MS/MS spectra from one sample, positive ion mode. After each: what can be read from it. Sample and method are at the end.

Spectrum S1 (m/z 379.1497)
84.044 | 6 C4H6NO+
95.049 | 38 C6H7O+
102.055 | 19 C4H8NO2+
107.049 | 20 C7H7O+
121.028 | 71 C7H5O2+
139.039 | 30 C7H7O3+
150.055 | 4 C8H8NO2+
151.039 | 9 C8H7O3+
194.045 | 35 C9H8NO4+
195.112 | 5 C10H15N2O2+
197.128 | 6 C10H17N2O2+
250.107 | 100 C13H16NO4+
Best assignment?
Best ion formula, uncertain: C18H23N2O7+. RT = 197 s

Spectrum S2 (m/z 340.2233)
81.045 | 5 C4H5N2+
84.081 | 6 C5H10N+
85.065 | 4 C5H9O+
86.060 | 6 C4H8NO+
99.080 | 4 C6H11O+
116.107 | 30 C6H14NO+
117.091 | 5 C6H13O2+
137.107 | 18 C8H13N2+
141.065 | 8 C6H9N2O2+
153.065 | 5 C7H9N2O2+
166.122 | 4 C10H16NO+
167.117 | 5 C9H15N2O+
195.112 | 6 C10H15N2O2+
197.128 | 8 C10H17N2O2+
206.129 | 6 C11H16N3O+
224.139 | 100 C11H18N3O2+
248.176 | 6 C14H22N3O+
266.149 | 7 C13H20N3O3+
308.196 | 94 C16H26N3O3+
340.223 | 65 precursor
What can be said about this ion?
Best ion formula, uncertain: C17H30N3O4+. RT = 198 s.
Candidates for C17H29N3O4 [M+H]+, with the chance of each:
  [C-]#[N+]C(C)CC(=O)NC1CCC(CNC(=O)CCC(C)C)OC1O: 0.20
  CC(C)COC(=O)CC1C(=O)NCCN1CC(=O)N1CCCCC1: 0.06
  something else: 0.74

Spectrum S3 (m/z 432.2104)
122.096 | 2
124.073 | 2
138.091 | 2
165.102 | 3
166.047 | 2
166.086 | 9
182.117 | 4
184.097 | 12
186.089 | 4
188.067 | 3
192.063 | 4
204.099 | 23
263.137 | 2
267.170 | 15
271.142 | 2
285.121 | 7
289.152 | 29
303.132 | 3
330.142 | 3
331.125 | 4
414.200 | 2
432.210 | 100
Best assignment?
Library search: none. Formula candidates: C20H31N3NaO6+ (score 0.33, explains 100%). Small ions: 165.102 C9H13N2O+, 138.091 C8H12NO+, 122.096 C8H12N+. RT = 198 s

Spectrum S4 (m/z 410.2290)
86.060 | 11 C4H8NO+
102.055 | 4 C4H8NO2+
112.076 | 7 C6H10NO+
138.091 | 3 C8H12NO+
150.092 | 5 C9H12NO+
165.102 | 9 C9H13N2O+
166.086 | 26 C9H12NO2+
170.081 | 4 C8H12NO3+
180.101 | 7 C10H14NO2+
183.113 | 27 C9H15N2O2+
184.097 | 63 C9H14NO3+
208.097 | 13 C11H14NO3+
267.170 | 59 C14H23N2O3+
281.149 | 8 C14H21N2O4+
309.144 | 10 C15H21N2O5+
326.171 | 12 C15H24N3O5+
327.154 | 13 C15H23N2O6+
410.228 | 100 precursor
What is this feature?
Best ion formula, uncertain: C20H32N3O6+. RT = 198 s

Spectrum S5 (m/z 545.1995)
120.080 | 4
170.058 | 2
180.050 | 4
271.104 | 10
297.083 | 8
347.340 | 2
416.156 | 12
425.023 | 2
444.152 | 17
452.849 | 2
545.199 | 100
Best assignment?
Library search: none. Formula: undetermined. Losses from the precursor: C5H7NO3 to 416.156. Small ions: 120.080 C8H10N+. Often a marker: 120.080 (phenylalanine immonium); isomers are possible. RT = 199 s

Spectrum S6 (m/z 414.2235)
86.097 | 10 C5H12N+
88.039 | 100 C3H6NO2+
95.049 | 5 C6H7O+
96.081 | 19 C6H10N+
118.050 | 6 C4H8NO3+
127.075 | 19 C7H11O2+
128.107 | 25 C7H14NO+
156.102 | 65 C8H14NO2+
170.081 | 25 C8H12NO3+
172.097 | 6 C8H14NO3+
174.112 | 99 C8H16NO3+
197.128 | 9 C10H17N2O2+
200.091 | 9 C9H14NO4+
241.118 | 4 C11H17N2O4+
285.180 | 9 C14H25N2O4+
313.174 | 5 C15H25N2O5+
Best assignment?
Best ion formula, uncertain: C19H32N3O7+. RT = 201 s

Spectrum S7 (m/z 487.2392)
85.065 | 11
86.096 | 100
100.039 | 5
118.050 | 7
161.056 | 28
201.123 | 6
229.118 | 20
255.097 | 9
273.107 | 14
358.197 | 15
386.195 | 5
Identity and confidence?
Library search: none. Formula candidates: C21H35N4O9+ (score 0.12, explains 94%). Losses from the precursor: C5H7NO3 to 358.197. Small ions: 118.050 C4H8NO3+, 100.039 C4H6NO2+, 86.096 C5H12N+, 85.065 C5H9O+. Often a marker: 86.096 (leucine or isoleucine immonium); isomers are possible. RT = 202 s

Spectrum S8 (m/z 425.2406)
82.029 | 21 C4H4NO+
84.044 | 7 C4H6NO+
86.096 | 75 C5H12N+
97.065 | 17 C6H9O+
99.055 | 12 C4H7N2O+
102.055 | 12 C4H8NO2+
127.050 | 14 C5H7N2O2+
129.091 | 10 C7H13O2+
138.091 | 6 C8H12NO+
150.091 | 43 C9H12NO+
170.153 | 7 C10H20NO+
195.113 | 24 C10H15N2O2+
196.096 | 10 C10H14NO3+
197.128 | 7 C10H17N2O2+
198.112 | 19 C10H16NO3+
212.164 | 14 C12H22NO2+
215.139 | 100 C10H19N2O3+
223.071 | 17 C10H11N2O4+
251.139 | 55 C13H19N2O3+
272.078 | 10
279.134 | 15 C14H19N2O4+
380.217 | 24 C19H30N3O5+
Which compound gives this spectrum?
Best ion formula, uncertain: C20H33N4O6+. This scan alone may not settle the call. RT = 202 s

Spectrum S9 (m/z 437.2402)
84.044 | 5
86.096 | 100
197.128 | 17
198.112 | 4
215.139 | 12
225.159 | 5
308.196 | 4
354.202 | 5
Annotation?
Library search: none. Formula candidates: C21H33N4O6+ (score 0.09, explains 100%). Small ions: 86.096 C5H12N+, 84.044 C4H6NO+. Often a marker: 86.096 (leucine or isoleucine immonium); isomers are possible. RT = 203 s

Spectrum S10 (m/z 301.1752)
86.096 | 58 C5H12N+
128.034 | 4 C5H6NO3+
130.086 | 100 C6H12NO2+
144.101 | 5 C7H14NO2+
146.117 | 28 C7H16NO2+
241.154 | 7 C12H21N2O3+
Best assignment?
Ion C14H25N2O5+, likely [M+H]+ of C14H24N2O5; structure open. Class: Carboxylic acids and derivatives. RT = 203 s

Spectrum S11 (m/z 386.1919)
84.044 | 19 C4H6NO+
86.060 | 93 C4H8NO+
86.096 | 30 C5H12N+
96.081 | 13 C6H10N+
102.055 | 28 C4H8NO2+
111.044 | 100 C6H7O2+
131.081 | 24 C5H11N2O2+
139.050 | 14 C6H7N2O2+
167.119 | 13 C9H15N2O+
178.123 | 22 C11H16NO+
179.118 | 15 C10H15N2O+
195.112 | 54 C10H15N2O2+
196.133 | 44 C11H18NO2+
197.128 | 88 C10H17N2O2+
198.112 | 15 C10H16NO3+
215.139 | 29 C10H19N2O3+
223.107 | 13 C11H15N2O3+
225.123 | 15 C11H17N2O3+
241.118 | 80 C11H17N2O4+
257.150 | 12 C12H21N2O4+
285.145 | 15 C13H21N2O5+
325.177 | 27 C16H25N2O5+
Best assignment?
Best ion formula, uncertain: C17H28N3O7+. RT = 203 s

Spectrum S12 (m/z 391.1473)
149.023 | 100 C8H5O3+
167.034 | 13 C8H7O4+
263.101 | 27 C11H16N2NaO4+
391.146 | 56 precursor
Which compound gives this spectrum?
Best ion formula, uncertain: C17H24N2NaO7+. Another ion of the same compound would help confirm this. RT = 204 s

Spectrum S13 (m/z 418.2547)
84.044 | 7 C4H6NO+
86.096 | 100 C5H12N+
102.055 | 7 C4H8NO2+
117.055 | 8 C5H9O3+
134.081 | 47 C5H12NO3+
144.065 | 11 C6H10NO3+
146.117 | 15 C7H16NO2+
229.154 | 21 C11H21N2O3+
247.165 | 31 C11H23N2O4+
257.186 | 14 C13H25N2O3+
285.181 | 7 C14H25N2O4+
What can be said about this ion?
Best ion formula, uncertain: C19H36N3O7+. RT = 205 s

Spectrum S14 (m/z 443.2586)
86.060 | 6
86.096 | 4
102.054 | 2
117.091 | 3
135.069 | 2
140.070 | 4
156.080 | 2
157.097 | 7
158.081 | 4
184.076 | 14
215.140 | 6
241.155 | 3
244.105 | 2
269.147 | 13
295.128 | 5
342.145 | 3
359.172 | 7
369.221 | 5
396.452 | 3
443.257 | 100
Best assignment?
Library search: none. Formula: undetermined. Small ions: 158.081 C7H12NO3+, 157.097 C7H13N2O2+, 140.070 C7H10NO2+, 102.054 C4H8NO2+, 86.096 C5H12N+, 86.060 C4H8NO+. RT = 205 s

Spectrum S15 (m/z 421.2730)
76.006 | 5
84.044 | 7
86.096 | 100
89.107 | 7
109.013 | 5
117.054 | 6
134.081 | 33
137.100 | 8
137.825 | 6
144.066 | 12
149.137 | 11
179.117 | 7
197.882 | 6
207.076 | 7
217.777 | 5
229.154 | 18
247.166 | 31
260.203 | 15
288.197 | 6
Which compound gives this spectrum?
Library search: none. Formula candidates: C20H41N2O5S+ (score 0.15, explains 76%). Small ions: 144.066 C6H10NO3+, 134.081 C5H12NO3+, 117.054 C5H9O3+, 89.107 C4H13N2+, 86.096 C5H12N+, 84.044 C4H6NO+. Often a marker: 86.096 (leucine or isoleucine immonium); isomers are possible. RT = 205 s

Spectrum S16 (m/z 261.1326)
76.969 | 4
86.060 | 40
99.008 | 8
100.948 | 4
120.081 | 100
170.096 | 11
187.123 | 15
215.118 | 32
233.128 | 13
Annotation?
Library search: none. Formula: undetermined. Small ions: 120.081 C8H10N+, 99.008 C4H3O3+, 86.060 C4H8NO+. Often a marker: 120.081 (phenylalanine immonium); isomers are possible. RT = 205 s

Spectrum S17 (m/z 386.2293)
86.060 | 100 C4H8NO+
86.096 | 9 C5H12N+
131.081 | 42 C5H11N2O2+
146.117 | 5 C7H16NO2+
157.061 | 11 C6H9N2O3+
215.139 | 31 C10H19N2O3+
225.123 | 13 C11H17N2O3+
257.149 | 13 C12H21N2O4+
285.144 | 16 C13H21N2O5+
Annotation?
Best ion formula, uncertain: C18H32N3O6+. RT = 206 s

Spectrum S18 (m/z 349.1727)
100.130 | 1
115.105 | 2
120.081 | 3 C8H10N+
219.110 | 31 C10H16N2NaO2+
220.094 | 6 C10H15NNaO3+
238.105 | 11 C10H17NNaO4+
247.104 | 3 C11H16N2NaO3+
266.099 | 10 C11H17NNaO5+
321.177 | 8 C15H26N2NaO4+
349.172 | 100 precursor
Which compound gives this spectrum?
Best ion formula, uncertain: C16H26N2NaO5+. This scan alone may not settle the call. RT = 206 s

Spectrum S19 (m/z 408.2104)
108.041 | 3 C4H7NNaO+
124.073 | 2 C5H11NNaO+
136.036 | 2 C5H7NNaO2+
154.047 | 40 C5H9NNaO3+
168.099 | 2 C7H15NNaO2+
194.078 | 9 C8H13NNaO3+
237.121 | 29 C10H18N2NaO3+
250.104 | 4
306.142 | 20 C13H21N3NaO4+
307.127 | 9
325.137 | 23 C13H22N2NaO6+
408.210 | 100 precursor
Best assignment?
Best ion formula, uncertain: C18H31N3NaO6+. RT = 207 s.
Candidates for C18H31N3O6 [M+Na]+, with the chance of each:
  Propioxatin B, CC(C)CC(CC(=O)NO)C(=O)N1CCCC1C(=O)NC(C(=O)O)C(C)C: 0.37
  CCCCC(CC(=O)NO)C(=O)N1CCCC1C(=O)NC(C(=O)O)C(C)C (in silico): 0.05
  something else: 0.58

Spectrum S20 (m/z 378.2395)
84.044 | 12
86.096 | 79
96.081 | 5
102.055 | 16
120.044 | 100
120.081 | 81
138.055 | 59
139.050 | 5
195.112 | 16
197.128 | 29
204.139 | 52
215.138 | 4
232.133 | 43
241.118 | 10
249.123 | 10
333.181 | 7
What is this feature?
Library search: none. Formula candidates: C20H32N3O4+ (score 0.51, explains 95%). The first would be C20H31N3O4 as [M+H]+. If C20H32N3O4+: fragments: 333.181 C18H25N2O4+, 249.123 C13H17N2O3+, 241.118 C11H17N2O4+, 232.133 C14H18NO2+, 204.139 C13H18NO+, 197.128 C10H17N2O2+, 195.112 C10H15N2O2+, 139.050 C6H7N2O2+, 138.055 C7H8NO2+, 120.081 C8H10N+, 120.044 C7H6NO+, 102.055 C4H8NO2+, 96.081 C6H10N+, 86.096 C5H12N+, 84.044 C4H6NO+. RT = 207 s

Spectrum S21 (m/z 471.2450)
84.044 | 40 C4H6NO+
85.065 | 5 C5H9O+
86.096 | 100 C5H12N+
102.055 | 32 C4H8NO2+
129.102 | 5 C6H13N2O+
196.096 | 10 C10H14NO3+
213.123 | 39 C10H17N2O3+
214.107 | 5 C10H16NO4+
215.138 | 5 C10H19N2O3+
231.133 | 4 C10H19N2O4+
239.102 | 11 C11H15N2O4+
257.113 | 7 C11H17N2O5+
342.202 | 17 C16H28N3O5+
Annotation?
Best ion formula, uncertain: C21H35N4O8+. RT = 207 s

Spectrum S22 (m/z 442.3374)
115.075 | 11 C6H11O2+
117.091 | 100 C6H13O2+
175.133 | 44 C9H19O3+
233.174 | 11 C12H25O4+
291.216 | 4
425.310 | 10 C21H45O8+
Identity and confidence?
Likely PPG (7), CC(O)COC(C)COC(C)COC(C)COC(C)COC(C)COC(C)CO (C21H44O8, [M+NH4]+). Class: Organooxygen compounds. RT = 208 s.
Candidates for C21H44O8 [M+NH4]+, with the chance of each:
  PPG (7), CC(O)COC(C)COC(C)COC(C)COC(C)COC(C)COC(C)CO: 0.76
  CC(O)COCC(C)OCC(C)OCC(C)OCC(C)OCC(C)OCC(C)O: 0.04
  something else: 0.20

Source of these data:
Mass spectrometer: Q Exactive
Study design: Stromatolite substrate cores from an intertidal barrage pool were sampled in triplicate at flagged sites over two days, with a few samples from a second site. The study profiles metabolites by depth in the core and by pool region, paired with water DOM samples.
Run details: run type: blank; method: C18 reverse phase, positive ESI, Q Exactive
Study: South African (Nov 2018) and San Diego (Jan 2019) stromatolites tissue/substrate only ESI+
